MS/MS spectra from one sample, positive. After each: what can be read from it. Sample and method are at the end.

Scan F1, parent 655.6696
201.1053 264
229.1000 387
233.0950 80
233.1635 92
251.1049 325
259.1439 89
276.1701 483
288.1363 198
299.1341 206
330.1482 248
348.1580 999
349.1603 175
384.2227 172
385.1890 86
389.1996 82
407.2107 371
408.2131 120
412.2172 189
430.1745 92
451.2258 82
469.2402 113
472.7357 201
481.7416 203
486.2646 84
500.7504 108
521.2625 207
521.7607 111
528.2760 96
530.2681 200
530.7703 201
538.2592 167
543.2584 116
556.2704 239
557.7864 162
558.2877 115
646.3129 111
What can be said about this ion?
Formula candidates: C41H87N2O3+ 0.33. Retention time: 4.7 min.

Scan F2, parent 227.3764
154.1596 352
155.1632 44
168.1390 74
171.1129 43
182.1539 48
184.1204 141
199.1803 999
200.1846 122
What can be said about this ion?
No confident match or formula. Retention time: 5.8 min.

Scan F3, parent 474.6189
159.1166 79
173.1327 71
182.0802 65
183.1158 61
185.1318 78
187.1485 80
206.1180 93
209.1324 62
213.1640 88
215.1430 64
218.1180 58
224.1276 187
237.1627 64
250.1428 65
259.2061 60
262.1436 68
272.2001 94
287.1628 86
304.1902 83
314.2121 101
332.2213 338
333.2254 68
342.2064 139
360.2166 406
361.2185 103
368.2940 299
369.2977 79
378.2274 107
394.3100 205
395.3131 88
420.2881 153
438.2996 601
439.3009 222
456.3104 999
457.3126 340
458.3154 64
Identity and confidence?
Small ions: 173.1327 C13H17+, 159.1166 C12H15+. Retention time: 10.8 min.

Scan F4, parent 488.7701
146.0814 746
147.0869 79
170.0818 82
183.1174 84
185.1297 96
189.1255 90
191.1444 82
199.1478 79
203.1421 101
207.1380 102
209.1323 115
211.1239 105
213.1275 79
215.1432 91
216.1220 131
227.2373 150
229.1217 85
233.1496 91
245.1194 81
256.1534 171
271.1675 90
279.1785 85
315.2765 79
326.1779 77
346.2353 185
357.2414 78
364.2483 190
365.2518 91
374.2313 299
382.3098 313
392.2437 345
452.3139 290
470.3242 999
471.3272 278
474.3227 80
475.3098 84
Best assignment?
Small ions: 146.0814 C6H12NO3+. Retention time: 10.9 min.

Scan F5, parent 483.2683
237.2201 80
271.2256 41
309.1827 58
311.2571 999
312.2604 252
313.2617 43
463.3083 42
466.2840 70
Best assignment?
Tentatively the lipid LPG 16:1 (C22H43O9P, [M+H]+). Retention time: 12.6 min.
Peak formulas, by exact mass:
237.2201 = C16H29O+
271.2256 = C16H31O3+
309.1827 = C14H30O5P+
311.2571 = C19H35O3+

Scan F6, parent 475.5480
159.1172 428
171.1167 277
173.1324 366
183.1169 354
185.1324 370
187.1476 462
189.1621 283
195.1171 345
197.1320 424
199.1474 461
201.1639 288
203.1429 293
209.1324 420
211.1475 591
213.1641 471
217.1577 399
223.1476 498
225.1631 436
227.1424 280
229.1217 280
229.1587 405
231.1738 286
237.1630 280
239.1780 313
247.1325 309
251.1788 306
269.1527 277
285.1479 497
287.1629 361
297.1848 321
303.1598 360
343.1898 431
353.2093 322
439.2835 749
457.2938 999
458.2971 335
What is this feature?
Small ions: 173.1324 C13H17+, 171.1167 C13H15+, 159.1172 C12H15+. Retention time: 13.3 min.

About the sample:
Organism: Sorangium cellulosum
Mass spectrometer: maXis 4G
Extract: culture extract
Method: SPL-MS2
Strain: So ceGT47
Medium: P medium
Dataset: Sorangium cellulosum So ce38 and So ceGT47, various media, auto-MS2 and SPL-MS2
